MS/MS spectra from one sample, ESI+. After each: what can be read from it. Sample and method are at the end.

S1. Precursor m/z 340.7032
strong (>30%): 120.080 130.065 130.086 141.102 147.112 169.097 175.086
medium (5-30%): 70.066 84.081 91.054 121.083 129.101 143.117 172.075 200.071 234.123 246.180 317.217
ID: Low-mass fragments fit 130.086 C6H12NO2+, 130.065 C9H8N+, 120.080 C8H10N+, 91.054 C7H7+, 84.081 C5H10N+, 70.066 C4H8N+. Often a marker: 130.065 (indole methylene), 120.080 (phenylalanine immonium), 91.054 (benzyl or tropylium); isomers are possible. RT 2.9 min.

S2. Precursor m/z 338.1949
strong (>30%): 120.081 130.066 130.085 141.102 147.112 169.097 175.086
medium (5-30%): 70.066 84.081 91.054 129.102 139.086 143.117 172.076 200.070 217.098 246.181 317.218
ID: Low-mass fragments fit 147.112 C6H15N2O2+, 141.102 C7H13N2O+, 130.066 C9H8N+, 129.102 C6H13N2O+, 120.081 C8H10N+, 91.054 C7H7+, 84.081 C5H10N+, 70.066 C4H8N+. Often a marker: 130.066 (indole methylene), 120.081 (phenylalanine immonium), 91.054 (benzyl or tropylium); isomers are possible. RT 3.0 min.

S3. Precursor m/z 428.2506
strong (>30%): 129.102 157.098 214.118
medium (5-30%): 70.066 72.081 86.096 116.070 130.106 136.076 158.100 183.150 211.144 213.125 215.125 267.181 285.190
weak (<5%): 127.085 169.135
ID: Tentatively CC(C)C(NC(=O)CN)C(=O)NCC(=O)NC(C(=O)N1CCCC1C(=O)O)C(C)C or a related isomer (C19H33N5O6, [M+H]+). Likely class: Polypeptides. (p = 0.61). RT 3.0 min.
Peak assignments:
- m/z 285.190 C13H25N4O3+
- m/z 267.181 C13H23N4O2+
- m/z 214.118 C9H16N3O3+
- m/z 213.125 C13H15N3+•
- m/z 211.144 C11H19N2O2+
- m/z 183.150 C10H19N2O+
- m/z 157.098 C7H13N2O2+
- m/z 136.076 C8H10NO+
- m/z 129.102 C6H13N2O+
- m/z 116.070 C5H10NO2+
- m/z 86.096 C5H12N+
- m/z 72.081 C4H10N+
- m/z 70.066 C4H8N+
Candidates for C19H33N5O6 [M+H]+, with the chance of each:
- CC(C)C(NC(=O)CN)C(=O)NCC(=O)NC(C(=O)N1CCCC1C(=O)O)C(C)C 0.61
- something else 0.39

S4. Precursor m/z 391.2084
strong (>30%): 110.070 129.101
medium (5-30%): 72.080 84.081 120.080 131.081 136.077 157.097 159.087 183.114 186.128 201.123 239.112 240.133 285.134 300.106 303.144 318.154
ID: Low-mass fragments fit 131.081 C5H11N2O2+, 84.081 C5H10N+, 72.080 C4H10N+. Often a marker: 84.081 (lysine or pipecolate immonium); isomers are possible. RT 3.0 min.

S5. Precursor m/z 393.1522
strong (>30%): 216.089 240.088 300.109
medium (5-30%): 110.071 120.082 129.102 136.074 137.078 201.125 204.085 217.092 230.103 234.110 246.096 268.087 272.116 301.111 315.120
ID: [M+H]+ of C16H20N6O6; best candidate, uncertain: COC(=O)NC(C(=O)OC)C(O)Cc1c(C)nc2n(C)c3nc[nH]c3c(=O)n12. (p = 0.63). RT 3.0 min.
Peak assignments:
- m/z 315.120 C14H15N6O3+ (C2H6O3 lost)
- m/z 300.109 C14H14N5O3+ (C2H7NO3 lost)
- m/z 246.096 C10H16NO6+
- m/z 240.088 C12H10N5O+
- m/z 230.103 C11H12N5O+
- m/z 136.074 C6H8N4+•
- m/z 129.102 C6H13N2O+
- m/z 110.071 C5H8N3+
Candidates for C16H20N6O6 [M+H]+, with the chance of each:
- COC(=O)NC(C(=O)OC)C(O)Cc1c(C)nc2n(C)c3nc[nH]c3c(=O)n12 0.63
- COC(=O)NC(CC(O)c1c(C)nc2n(C)c3nc[nH]c3c(=O)n12)C(=O)OC (in silico) 0.03
- something else 0.34

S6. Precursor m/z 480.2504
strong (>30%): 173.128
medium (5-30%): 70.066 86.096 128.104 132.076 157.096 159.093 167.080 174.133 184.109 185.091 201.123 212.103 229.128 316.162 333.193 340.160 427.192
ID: Low-mass fragments fit 173.128 C8H17N2O2+, 86.096 C5H12N+. Often a marker: 86.096 (leucine or isoleucine immonium); isomers are possible. RT 3.1 min.

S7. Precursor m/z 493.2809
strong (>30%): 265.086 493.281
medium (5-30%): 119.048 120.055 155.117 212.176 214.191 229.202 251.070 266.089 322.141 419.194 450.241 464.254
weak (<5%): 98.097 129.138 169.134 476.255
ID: Tentatively O=C1C2c3cc(ccc3OC2c2ccc(O)cc2)C2CC(O)=NCCCN1CCCCNCCCN2 or a related isomer (C28H36N4O4, [M+H]+). (p = 0.51). RT 3.2 min.
Peak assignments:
- m/z 493.281 C28H37N4O4+ (precursor)
- m/z 476.255 C28H34N3O4+ (NH3 lost)
- m/z 464.254 C27H34N3O4+ (CH3N lost)
- m/z 419.194 C25H27N2O4+ (C3H10N2 lost)
- m/z 265.086 C17H13O3+
- m/z 251.070 C16H11O3+
- m/z 229.202 C11H25N4O+
- m/z 214.191 C11H24N3O+
- m/z 212.176 C11H22N3O+
- m/z 169.134 C9H17N2O+
- m/z 155.117 C8H15N2O+
- m/z 129.138 C7H17N2+
- m/z 120.055 C6H6N3+
- m/z 119.048 C8H7O+
- m/z 98.097 C6H12N+
Candidates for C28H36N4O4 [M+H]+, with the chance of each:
- O=C1C2c3cc(ccc3OC2c2ccc(O)cc2)C2CC(O)=NCCCN1CCCCNCCCN2 0.35
- O=C1CC2NCCCNCCCCN(CCCN1)C(=O)C=Cc1ccc(O)c(c1)Oc1ccc2cc1 0.12
- O=C1CC2NCCCNCCCCN(CCCN1)C(=O)C1c3c(cccc32)OC1c1ccc(O)cc1 0.11
- O=C1CC2NCCCCNCCCN(CCCN1)C(=O)C1c3cc2ccc3OC1c1ccc(O)cc1 0.06
- something else 0.36

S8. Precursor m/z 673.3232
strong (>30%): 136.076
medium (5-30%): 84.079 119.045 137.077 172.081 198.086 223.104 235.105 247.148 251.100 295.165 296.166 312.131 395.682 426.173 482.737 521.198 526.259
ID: Low-mass fragments fit 136.076 C8H10NO+. Often a marker: 136.076 (tyrosine immonium); isomers are possible. RT 3.3 min.

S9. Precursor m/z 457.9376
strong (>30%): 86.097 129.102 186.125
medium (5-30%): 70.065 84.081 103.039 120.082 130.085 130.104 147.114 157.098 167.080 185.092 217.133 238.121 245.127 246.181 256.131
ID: Low-mass fragments fit 103.039 C4H7O3+, 86.097 C5H12N+, 84.081 C5H10N+, 70.065 C4H8N+. Often a marker: 86.097 (leucine or isoleucine immonium), 84.081 (lysine or pipecolate immonium); isomers are possible. RT 3.3 min.

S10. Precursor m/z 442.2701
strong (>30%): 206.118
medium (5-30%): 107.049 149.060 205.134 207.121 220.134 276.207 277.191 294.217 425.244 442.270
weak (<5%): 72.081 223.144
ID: C25H36N3O4+; most likely C25H35N3O4 as [M+H]+. No structure assigned. (p = 0.88). RT 3.3 min.
Peak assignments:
- m/z 442.270 C25H36N3O4+ (precursor)
- m/z 425.244 C25H33N2O4+ (NH3 lost)
- m/z 294.217 C16H28N3O2+
- m/z 277.191 C16H25N2O2+
- m/z 276.207 C16H26N3O+
- m/z 223.144 C12H19N2O2+
- m/z 206.118 C12H16NO2+
- m/z 205.134 C12H17N2O+
- m/z 149.060 C9H9O2+
- m/z 107.049 C7H7O+
- m/z 72.081 C4H10N+
Candidates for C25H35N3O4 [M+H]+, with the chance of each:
- NCCCCN(CCCNC(=O)CCc1ccc(O)cc1)C(=O)CCc1ccc(O)cc1 (in silico) 0.11
- O=C(CCc1ccc(O)cc1)NCCCCNCCCNC(=O)CCc1ccc(O)cc1 (in silico) 0.05
- something else 0.84

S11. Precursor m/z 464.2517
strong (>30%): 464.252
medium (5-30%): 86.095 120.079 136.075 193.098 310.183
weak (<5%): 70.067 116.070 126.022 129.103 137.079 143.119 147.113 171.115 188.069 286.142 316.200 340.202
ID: C25H35N3NaO4+; most likely C25H35N3O4 as [M+Na]+. No structure assigned. Likely class: Phenols. This ion alone may not settle the call. (p = 0.82). RT 3.3 min.
Peak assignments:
- m/z 464.252 C25H35N3NaO4+ (precursor)
- m/z 188.069 C11H10NO2+
- m/z 136.075 C8H10NO+
- m/z 129.103 C6H13N2O+
- m/z 116.070 C5H10NO2+

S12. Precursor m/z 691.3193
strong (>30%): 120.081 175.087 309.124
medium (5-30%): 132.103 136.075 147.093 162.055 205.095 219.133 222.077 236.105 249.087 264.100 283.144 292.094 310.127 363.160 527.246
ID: Tentative composition C33H47N4O12+. (p = 0.71). RT 3.4 min.
Peak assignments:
- m/z 309.124 C18H17N2O3+
- m/z 283.144 C17H19N2O2+
- m/z 249.087 C12H13N2O4+
- m/z 219.133 C9H19N2O4+
- m/z 162.055 C9H8NO2+
- m/z 136.075 C8H10NO+
- m/z 120.081 C8H10N+

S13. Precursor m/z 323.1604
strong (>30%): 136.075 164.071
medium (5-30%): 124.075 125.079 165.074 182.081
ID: Tentative composition C16H23N2O5+. (p = 0.51). RT 3.4 min.
Peak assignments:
- m/z 182.081 C9H12NO3+
- m/z 164.071 C9H10NO2+
- m/z 136.075 C8H10NO+
- m/z 124.075 C7H10NO+

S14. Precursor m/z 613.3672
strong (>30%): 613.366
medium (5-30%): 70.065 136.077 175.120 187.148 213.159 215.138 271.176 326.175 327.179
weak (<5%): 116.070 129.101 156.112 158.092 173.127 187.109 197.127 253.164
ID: Tentative composition C27H49N8O8+. This scan alone may not settle the call. (p = 0.80). RT 3.5 min.
Peak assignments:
- m/z 613.366 C27H49N8O8+ (precursor)
- m/z 327.179 C17H27O6+
- m/z 326.175 C20H24NO3+
- m/z 271.176 C12H23N4O3+
- m/z 215.138 C10H19N2O3+
- m/z 213.159 C11H21N2O2+
- m/z 197.127 C8H15N5O+•
- m/z 187.148 C14H19+
- m/z 173.127 C8H17N2O2+
- m/z 158.092 C6H12N3O2+
- m/z 156.112 C7H14N3O+
- m/z 129.101 C6H13N2O+
- m/z 116.070 C5H10NO2+
- m/z 70.065 C4H8N+

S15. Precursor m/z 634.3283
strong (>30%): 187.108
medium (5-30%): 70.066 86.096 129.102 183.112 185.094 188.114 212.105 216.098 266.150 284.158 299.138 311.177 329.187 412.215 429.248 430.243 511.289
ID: Low-mass fragments fit 129.102 C6H13N2O+, 86.096 C5H12N+. RT 3.5 min.

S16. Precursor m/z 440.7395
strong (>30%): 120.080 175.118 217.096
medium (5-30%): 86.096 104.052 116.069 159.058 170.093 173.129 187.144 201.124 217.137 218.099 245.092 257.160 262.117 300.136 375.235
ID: Low-mass fragments fit 120.080 C8H10N+, 86.096 C5H12N+. Often a marker: 120.080 (phenylalanine immonium); isomers are possible. RT 3.6 min.

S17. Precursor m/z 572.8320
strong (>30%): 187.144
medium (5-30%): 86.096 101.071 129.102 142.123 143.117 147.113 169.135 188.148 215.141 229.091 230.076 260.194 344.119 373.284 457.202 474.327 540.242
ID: Low-mass fragments fit 142.123 C8H16NO+, 129.102 C6H13N2O+, 101.071 C4H9N2O+, 86.096 C5H12N+. Often a marker: 86.096 (leucine or isoleucine immonium); isomers are possible. RT 3.6 min.

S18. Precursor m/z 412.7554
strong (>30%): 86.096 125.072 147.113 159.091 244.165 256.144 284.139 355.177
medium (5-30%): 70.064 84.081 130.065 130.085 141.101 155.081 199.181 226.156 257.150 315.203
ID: Low-mass fragments fit 159.091 C10H11N2+, 147.113 C6H15N2O2+, 130.065 C9H8N+, 86.096 C5H12N+, 84.081 C5H10N+. Often a marker: 159.091 (tryptophan immonium), 86.096 (leucine or isoleucine immonium), 84.081 (lysine or pipecolate immonium); isomers are possible. RT 3.6 min.

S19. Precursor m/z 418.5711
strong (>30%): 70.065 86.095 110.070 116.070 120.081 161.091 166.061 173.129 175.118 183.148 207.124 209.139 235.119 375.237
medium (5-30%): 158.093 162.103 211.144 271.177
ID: Low-mass fragments fit 120.081 C8H10N+, 116.070 C5H10NO2+, 70.065 C4H8N+. Often a marker: 120.081 (phenylalanine immonium), 70.065 (proline immonium); isomers are possible. RT 3.7 min.

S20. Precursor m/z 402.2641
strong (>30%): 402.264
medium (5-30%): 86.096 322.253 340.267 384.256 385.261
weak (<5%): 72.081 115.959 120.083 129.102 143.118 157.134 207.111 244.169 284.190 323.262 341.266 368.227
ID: The ion is C24H36NO4+. This scan alone may not settle the call. RT 3.7 min.

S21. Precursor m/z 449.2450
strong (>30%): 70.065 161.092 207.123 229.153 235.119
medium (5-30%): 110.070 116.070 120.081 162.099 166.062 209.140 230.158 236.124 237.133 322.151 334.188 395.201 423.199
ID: Likely magnesium adduct ion: MgC17H37N4O8+. (p = 0.81). RT 3.7 min.

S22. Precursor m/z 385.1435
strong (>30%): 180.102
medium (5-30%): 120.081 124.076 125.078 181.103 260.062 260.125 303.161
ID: Low-mass fragments fit 124.076 C7H10NO+, 120.081 C8H10N+. RT 3.8 min.

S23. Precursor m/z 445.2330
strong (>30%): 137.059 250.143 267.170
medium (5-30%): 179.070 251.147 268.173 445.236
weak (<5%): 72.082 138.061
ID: [M+H]+ of C24H32N2O6; best candidate, uncertain: JBIR-94, COc1cc(CCC(=O)NCCCCNC(=O)CCc2ccc(O)c(OC)c2)ccc1O. Likely class: Phenols. (p = 0.67). RT 3.9 min.
Peak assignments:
- m/z 445.236 C24H33N2O6+ (precursor)
- m/z 267.170 C14H23N2O3+
- m/z 250.143 C14H20NO3+
- m/z 179.070 C10H11O3+
- m/z 137.059 C8H9O2+
- m/z 72.082 C4H10N+
Candidates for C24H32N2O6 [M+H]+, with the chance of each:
- JBIR-94, COc1cc(CCC(=O)NCCCCNC(=O)CCc2ccc(O)c(OC)c2)ccc1O 0.67
- something else 0.33

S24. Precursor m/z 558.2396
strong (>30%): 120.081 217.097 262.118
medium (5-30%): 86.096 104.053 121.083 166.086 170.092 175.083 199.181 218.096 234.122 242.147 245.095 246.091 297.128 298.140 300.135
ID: [M+H]+ of C27H35N5O6S; probably CSCCC(NC(=O)C(CC(N)=O)NC(=O)C(N)Cc1ccccc1)C(=O)NC(Cc1ccccc1)C(=O)O or a near isomer. (p = 0.73). RT 3.9 min.
Peak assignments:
- m/z 297.128 C22H17O+
- m/z 262.118 C13H16N3O3+
- m/z 234.122 C12H16N3O2+
- m/z 217.097 C12H13N2O2+
- m/z 199.181 C11H23N2O+
- m/z 175.083 C5H11N4O3+
- m/z 170.092 C7H12N3O2+
- m/z 166.086 C9H12NO2+
- m/z 120.081 C8H10N+
- m/z 104.053 C4H10NS+
- m/z 86.096 C5H12N+
Candidates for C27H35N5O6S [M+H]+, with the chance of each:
- CSCCC(NC(=O)C(CC(N)=O)NC(=O)C(N)Cc1ccccc1)C(=O)NC(Cc1ccccc1)C(=O)O 0.73
- something else 0.27

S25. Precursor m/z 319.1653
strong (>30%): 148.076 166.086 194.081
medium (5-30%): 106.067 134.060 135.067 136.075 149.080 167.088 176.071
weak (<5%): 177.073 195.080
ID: C17H23N2O4+; most likely C17H22N2O4 as [M+H]+. No structure assigned. (p = 0.87). RT 4.0 min.
Peak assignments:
- m/z 195.080 C14H11O+
- m/z 194.081 C10H12NO3+
- m/z 176.071 C10H10NO2+
- m/z 166.086 C9H12NO2+
- m/z 148.076 C9H10NO+
- m/z 136.075 C8H10NO+
- m/z 134.060 C8H8NO+

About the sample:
Organism: Acinonyx jubatus
Mass spectrometer: maXis
Sample metadata: time: DAY 15; material: feces; method: C18 positive ESI maXis; health: healthy; treatment: diet change to new meat diet
Data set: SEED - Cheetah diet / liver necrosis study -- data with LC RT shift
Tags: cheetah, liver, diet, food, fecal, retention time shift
